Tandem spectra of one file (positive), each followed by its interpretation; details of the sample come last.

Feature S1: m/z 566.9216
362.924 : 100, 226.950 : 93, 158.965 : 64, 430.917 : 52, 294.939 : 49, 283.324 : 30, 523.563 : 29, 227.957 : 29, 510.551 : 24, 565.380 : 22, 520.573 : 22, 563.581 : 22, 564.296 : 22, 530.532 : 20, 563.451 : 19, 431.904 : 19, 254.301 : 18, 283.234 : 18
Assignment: Reads as inorganic or metal-containing ion. A better scan would help confirm this. Observed at 740 s.

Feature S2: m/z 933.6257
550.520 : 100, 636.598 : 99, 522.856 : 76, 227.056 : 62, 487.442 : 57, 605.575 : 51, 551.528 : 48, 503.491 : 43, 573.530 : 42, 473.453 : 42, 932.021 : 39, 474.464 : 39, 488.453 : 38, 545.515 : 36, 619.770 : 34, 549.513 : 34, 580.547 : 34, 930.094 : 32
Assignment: Tentative composition C48H94KO14+. This ion alone may not settle the call. Observed at 700 s.

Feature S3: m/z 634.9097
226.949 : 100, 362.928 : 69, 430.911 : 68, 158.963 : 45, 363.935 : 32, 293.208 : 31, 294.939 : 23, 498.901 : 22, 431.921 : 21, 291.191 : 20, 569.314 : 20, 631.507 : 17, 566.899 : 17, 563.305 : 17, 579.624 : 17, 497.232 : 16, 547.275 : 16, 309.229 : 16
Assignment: Reads as inorganic or metal-containing ion. A better scan would help confirm this. Observed at 731 s.

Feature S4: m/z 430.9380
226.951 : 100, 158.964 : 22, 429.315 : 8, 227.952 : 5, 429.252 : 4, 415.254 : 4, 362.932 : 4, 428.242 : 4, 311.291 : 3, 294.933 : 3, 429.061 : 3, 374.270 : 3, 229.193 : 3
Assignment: Reads as inorganic or metal-containing ion. Observed at 740 s.

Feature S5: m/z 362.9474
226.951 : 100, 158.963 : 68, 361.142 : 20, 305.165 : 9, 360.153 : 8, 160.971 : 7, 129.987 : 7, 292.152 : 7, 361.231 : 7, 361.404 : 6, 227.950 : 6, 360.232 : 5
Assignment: Reads as inorganic or metal-containing ion. Observed at 747 s.

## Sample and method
Organism or sample type: Cyanobacteria
MS platform: maXis
Study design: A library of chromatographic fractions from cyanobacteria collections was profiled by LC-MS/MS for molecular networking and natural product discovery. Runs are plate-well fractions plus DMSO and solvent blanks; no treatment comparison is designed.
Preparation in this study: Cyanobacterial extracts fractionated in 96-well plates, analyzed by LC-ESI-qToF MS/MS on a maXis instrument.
Method: LC-ESI-qToF MS/MS, maXis
Project: Cyanobacteria
